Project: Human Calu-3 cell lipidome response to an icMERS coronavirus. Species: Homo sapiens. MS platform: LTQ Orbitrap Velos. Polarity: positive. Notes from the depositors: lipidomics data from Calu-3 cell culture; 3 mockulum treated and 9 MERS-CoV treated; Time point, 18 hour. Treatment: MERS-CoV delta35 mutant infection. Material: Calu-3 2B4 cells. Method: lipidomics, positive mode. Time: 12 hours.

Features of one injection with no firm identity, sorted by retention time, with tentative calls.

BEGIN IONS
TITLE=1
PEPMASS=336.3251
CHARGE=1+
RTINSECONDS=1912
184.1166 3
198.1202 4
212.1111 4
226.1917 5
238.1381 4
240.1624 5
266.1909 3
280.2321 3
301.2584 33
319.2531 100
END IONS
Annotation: Composition C22H42NO+; not identified further. This scan alone may not settle the call. Some main peaks are unassigned, so the spectrum may be mixed.

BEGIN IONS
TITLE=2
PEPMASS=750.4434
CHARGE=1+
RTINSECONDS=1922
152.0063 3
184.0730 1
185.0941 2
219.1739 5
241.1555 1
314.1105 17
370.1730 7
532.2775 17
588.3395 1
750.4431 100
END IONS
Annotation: C44H61N3NaO6+; most likely C44H61N3O6 as [M+Na]+. No structure assigned. Estimated probability 0.86.
Structure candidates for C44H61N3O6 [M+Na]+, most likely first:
CC(C)(C)c1cc(Cn2c(=O)n(Cc3cc(C(C)(C)C)c(O)c(C(C)(C)C)c3)c(=O)n(Cc3cc(C(C)(C)C)c(O)c(C(C)(C)C)c3)c2=O)ccc1O (0.24)
CCCCc1cc(O)ccc1Cn1c(=O)n(Cc2cc(CCCC)c(O)c(CCCC)c2)c(=O)n(Cc2cc(CCCC)c(O)c(CCCC)c2)c1=O (0.03)
not listed (0.73)
Fragment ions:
152.0063 = C3H3N3NaO3+
184.0730 = C10H11NNaO+
185.0941 = C11H14NaO+
219.1739 = C15H23O+
241.1555 = C15H22NaO+
314.1105 = C14H17N3NaO4+
370.1730 = C18H25N3NaO4+
532.2775 = C29H39N3NaO5+
588.3395 = C33H47N3NaO5+
750.4431 = C44H61N3NaO6+ (precursor)

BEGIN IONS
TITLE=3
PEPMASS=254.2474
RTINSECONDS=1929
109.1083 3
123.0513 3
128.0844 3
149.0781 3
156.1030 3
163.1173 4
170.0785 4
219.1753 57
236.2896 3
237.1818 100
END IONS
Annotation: Composition C16H32NO+; not identified further. This scan alone may not settle the call. Some main peaks are unassigned, so the spectrum may be mixed.

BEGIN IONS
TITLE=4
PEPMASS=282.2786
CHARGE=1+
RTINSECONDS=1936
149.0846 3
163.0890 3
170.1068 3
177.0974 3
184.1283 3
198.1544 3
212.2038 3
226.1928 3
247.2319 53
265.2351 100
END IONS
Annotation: Tentative composition C18H36NO+. Some main peaks are unassigned, so the spectrum may be mixed.

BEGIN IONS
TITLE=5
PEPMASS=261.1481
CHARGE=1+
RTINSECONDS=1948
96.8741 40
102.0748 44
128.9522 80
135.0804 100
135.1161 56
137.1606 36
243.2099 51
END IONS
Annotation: Tentative composition C16H21O3+.

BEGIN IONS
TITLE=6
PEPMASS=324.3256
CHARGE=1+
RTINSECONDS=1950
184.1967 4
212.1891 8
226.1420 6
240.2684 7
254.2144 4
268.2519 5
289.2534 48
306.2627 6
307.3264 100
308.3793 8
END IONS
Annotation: Composition C21H42NO+; not identified further. This scan alone may not settle the call. Some main peaks are unassigned, so the spectrum may be mixed.

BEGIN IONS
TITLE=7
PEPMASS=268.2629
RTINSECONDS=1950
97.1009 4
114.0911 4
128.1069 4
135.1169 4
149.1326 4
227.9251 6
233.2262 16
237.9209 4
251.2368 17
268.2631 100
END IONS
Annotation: Probably FA 17:1 amide, C17H33NO, as [M+H]+. Estimated probability 0.80.
Fragment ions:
97.1009 = C7H13+
114.0911 = C6H12NO+
128.1069 = C7H14NO+
135.1169 = C10H15+
233.2262 = C17H29+
251.2368 = C17H31O+
268.2631 = C17H34NO+ (precursor)

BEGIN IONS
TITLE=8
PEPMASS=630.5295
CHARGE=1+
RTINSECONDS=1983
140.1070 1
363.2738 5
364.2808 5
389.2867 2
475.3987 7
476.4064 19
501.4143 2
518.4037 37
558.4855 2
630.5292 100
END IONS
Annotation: Likely inorganic or metal-containing ion. This scan alone may not settle the call. Estimated probability 0.78.

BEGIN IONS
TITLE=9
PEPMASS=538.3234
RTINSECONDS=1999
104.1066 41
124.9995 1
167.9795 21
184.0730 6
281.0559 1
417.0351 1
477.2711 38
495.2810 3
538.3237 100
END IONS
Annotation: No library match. Formula candidates: C29H45N3NaO5+ (score 0.13, explains 86%). By mass alone: 104.1066 C5H14NO+. Often a marker: 104.1066 (choline); isomers are possible.

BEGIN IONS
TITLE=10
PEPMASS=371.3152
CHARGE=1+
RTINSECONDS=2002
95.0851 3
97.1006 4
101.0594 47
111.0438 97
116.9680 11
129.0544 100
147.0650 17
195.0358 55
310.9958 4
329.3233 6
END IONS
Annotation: Likely Di(2-ethylhexyl) adipate, CCCCC(CC)COC(=O)CCCCC(=O)OCC(CC)CCCC (C22H42O4, [M+H]+). Likely class: Fatty Acyls. Estimated probability 0.78.
Structure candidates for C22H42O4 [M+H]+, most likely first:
Di(2-ethylhexyl) adipate, CCCCC(CC)COC(=O)CCCCC(=O)OCC(CC)CCCC (0.78)
Dioctyl adipate, CCCCCCCCOC(=O)CCCCC(=O)OCCCCCCCC (0.05)
not listed (0.17)
Fragment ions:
101.0594 = C5H9O2+
111.0438 = C6H7O2+
129.0544 = C6H9O3+
147.0650 = C6H11O4+

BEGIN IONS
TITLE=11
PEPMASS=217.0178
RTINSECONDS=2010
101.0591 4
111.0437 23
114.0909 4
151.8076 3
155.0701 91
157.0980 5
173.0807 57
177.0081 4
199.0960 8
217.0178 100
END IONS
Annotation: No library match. Formula: undetermined. By mass alone: 111.0437 C6H7O2+.

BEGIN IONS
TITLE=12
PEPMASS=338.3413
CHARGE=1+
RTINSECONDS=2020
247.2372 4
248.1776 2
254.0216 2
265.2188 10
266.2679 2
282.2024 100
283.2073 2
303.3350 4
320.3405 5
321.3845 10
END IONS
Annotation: Composition C22H44NO+; not identified further. This scan alone may not settle the call. Some main peaks are unassigned, so the spectrum may be mixed.

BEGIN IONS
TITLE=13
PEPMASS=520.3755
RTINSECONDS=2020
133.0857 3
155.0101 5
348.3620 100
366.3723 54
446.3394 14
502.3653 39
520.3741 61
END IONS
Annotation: Probably LPC O-19:2, C27H54NO6P, as [M+H]+. Estimated probability 0.81.
Fragment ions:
155.0101 = C3H8O5P+
348.3620 = C24H46N+
366.3723 = C24H48NO+
446.3394 = C24H49NO4P+
502.3653 = C27H53NO5P+
520.3741 = C27H55NO6P+ (precursor)

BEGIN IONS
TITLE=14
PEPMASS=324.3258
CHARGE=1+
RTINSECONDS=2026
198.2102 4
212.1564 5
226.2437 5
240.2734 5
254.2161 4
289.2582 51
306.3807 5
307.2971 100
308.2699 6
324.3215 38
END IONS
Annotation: Composition C21H42NO+; not identified further. This scan alone may not settle the call.

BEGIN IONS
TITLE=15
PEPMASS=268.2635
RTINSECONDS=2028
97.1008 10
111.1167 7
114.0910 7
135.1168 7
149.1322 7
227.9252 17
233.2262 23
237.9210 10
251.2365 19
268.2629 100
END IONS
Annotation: A weak lead: FA 17:1 amide, C17H33NO, [M+H]+. Estimated probability 0.58.
Fragment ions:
97.1008 = C7H13+
111.1167 = C8H15+
114.0910 = C6H12NO+
135.1168 = C10H15+
233.2262 = C17H29+
251.2365 = C17H31O+
268.2629 = C17H34NO+ (precursor)

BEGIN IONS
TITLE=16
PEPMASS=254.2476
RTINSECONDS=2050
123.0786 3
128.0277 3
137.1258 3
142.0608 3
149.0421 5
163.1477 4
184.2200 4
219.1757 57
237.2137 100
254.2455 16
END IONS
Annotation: Composition C16H32NO+; not identified further. This scan alone may not settle the call. Some main peaks are unassigned, so the spectrum may be mixed.

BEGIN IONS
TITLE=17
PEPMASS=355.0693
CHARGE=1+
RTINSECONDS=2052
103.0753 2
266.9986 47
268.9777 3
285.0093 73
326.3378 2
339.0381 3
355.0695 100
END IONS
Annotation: Likely siloxane background ion. Estimated probability 0.95.

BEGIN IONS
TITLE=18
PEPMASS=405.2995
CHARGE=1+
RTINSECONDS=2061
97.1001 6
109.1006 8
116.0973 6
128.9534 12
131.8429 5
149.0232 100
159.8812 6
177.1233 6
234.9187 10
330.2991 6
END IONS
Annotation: Tentative composition C25H41O4+. This scan alone may not settle the call. Estimated probability 0.79.
Fragment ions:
97.1001 = C7H13+
109.1006 = C8H13+
149.0232 = C8H5O3+

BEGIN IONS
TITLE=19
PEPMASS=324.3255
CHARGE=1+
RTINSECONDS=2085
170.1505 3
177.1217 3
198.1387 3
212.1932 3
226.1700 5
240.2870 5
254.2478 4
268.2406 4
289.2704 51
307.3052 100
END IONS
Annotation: Composition C21H42NO+; not identified further. This scan alone may not settle the call. Some main peaks are unassigned, so the spectrum may be mixed.

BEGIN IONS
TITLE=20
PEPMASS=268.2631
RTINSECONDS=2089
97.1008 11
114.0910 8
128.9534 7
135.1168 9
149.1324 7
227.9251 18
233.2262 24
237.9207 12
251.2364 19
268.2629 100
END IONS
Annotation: Probably FA 17:1 amide, C17H33NO, as [M+H]+. Estimated probability 0.79.
Fragment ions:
97.1008 = C7H13+
114.0910 = C6H12NO+
135.1168 = C10H15+
233.2262 = C17H29+
251.2364 = C17H31O+
268.2629 = C17H34NO+ (precursor)

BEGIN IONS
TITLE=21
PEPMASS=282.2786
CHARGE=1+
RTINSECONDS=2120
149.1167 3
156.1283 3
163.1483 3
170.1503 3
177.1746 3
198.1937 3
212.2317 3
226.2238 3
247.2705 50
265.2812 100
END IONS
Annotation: Tentative composition C18H36NO+. This scan alone may not settle the call. Some main peaks are unassigned, so the spectrum may be mixed.

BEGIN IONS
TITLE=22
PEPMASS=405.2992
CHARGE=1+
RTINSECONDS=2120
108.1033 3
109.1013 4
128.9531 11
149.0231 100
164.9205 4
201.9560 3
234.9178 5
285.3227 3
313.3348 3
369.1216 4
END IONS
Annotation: Tentative composition C25H41O4+. Likely class: Benzene and substituted derivatives. This scan alone may not settle the call. Estimated probability 0.73.
Fragment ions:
149.0231 = C8H5O3+

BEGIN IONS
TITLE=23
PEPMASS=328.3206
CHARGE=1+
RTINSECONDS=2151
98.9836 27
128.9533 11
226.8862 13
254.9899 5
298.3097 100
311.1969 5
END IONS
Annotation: Tentative composition C20H42NO2+. Estimated probability 0.75.
Fragment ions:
298.3097 = C19H40NO+

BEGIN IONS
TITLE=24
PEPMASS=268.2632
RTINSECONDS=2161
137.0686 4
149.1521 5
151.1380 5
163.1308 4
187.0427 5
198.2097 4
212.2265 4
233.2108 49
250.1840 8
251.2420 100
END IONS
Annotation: Composition C17H34NO+; not identified further. This scan alone may not settle the call. Some main peaks are unassigned, so the spectrum may be mixed.

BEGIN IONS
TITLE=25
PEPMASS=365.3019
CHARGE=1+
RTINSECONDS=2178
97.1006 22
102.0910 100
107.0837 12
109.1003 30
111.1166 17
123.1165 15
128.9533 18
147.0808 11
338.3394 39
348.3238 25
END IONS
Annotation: Tentative composition C21H42NaO3+. Another ion of the same compound would help confirm this. Some main peaks are unassigned, so the spectrum may be mixed.

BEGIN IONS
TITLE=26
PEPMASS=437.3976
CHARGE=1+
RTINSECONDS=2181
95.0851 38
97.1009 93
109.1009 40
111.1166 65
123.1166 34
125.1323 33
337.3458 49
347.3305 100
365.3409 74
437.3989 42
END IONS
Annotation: Tentative composition C28H53O3+. Estimated probability 0.72.
Fragment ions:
95.0851 = C7H11+
97.1009 = C7H13+
109.1009 = C8H13+
111.1166 = C8H15+
123.1166 = C9H15+
125.1323 = C9H17+
337.3458 = C23H45O+
347.3305 = C24H43O+
365.3409 = C24H45O2+
437.3989 = C28H53O3+ (precursor)

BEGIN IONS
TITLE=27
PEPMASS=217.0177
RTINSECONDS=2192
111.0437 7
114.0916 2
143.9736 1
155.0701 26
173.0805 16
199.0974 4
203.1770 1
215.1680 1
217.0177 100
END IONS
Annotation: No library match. Formula: undetermined. By mass alone: 111.0437 C6H7O2+.

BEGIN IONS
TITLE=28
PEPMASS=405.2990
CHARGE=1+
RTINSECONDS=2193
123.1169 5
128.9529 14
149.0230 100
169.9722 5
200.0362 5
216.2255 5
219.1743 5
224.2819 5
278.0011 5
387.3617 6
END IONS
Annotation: Tentative composition C25H41O4+. This scan alone may not settle the call. Estimated probability 0.87.
Fragment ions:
123.1169 = C9H15+
149.0230 = C8H5O3+
219.1743 = C15H23O+

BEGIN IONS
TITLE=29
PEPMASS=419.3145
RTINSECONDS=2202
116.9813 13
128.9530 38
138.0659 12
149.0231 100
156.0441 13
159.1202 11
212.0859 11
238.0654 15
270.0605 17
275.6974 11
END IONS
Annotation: Tentative composition C26H43O4+.

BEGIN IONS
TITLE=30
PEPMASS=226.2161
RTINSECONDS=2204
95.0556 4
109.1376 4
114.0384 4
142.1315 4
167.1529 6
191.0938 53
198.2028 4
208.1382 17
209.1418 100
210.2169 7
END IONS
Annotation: Composition C14H28NO+; not identified further. This scan alone may not settle the call. Some main peaks are unassigned, so the spectrum may be mixed.

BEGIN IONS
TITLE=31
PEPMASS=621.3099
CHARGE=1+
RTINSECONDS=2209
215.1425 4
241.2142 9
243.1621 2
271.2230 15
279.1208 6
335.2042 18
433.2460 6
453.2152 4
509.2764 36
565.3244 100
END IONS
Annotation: Composition C33H51O7P2+; not identified further. This scan alone may not settle the call.

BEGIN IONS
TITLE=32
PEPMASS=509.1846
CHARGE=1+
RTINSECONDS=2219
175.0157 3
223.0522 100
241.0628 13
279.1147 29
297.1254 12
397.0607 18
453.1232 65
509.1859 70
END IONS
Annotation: Likely metal adduct ion. Estimated probability 0.66.

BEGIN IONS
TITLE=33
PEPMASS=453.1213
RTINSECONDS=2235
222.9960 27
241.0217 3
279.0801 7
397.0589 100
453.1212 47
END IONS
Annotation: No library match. Formula candidates: C16H22N4NaO10+ (score 0.24, explains 90%). Losses from the precursor: C4H8 to 397.0589.

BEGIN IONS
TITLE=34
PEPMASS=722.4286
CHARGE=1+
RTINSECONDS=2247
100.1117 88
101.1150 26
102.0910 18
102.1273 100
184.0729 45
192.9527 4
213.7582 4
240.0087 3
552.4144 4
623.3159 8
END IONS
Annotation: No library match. Formula: undetermined. By mass alone: 102.1273 C6H16N+, 102.0910 C5H12NO+, 100.1117 C6H14N+.
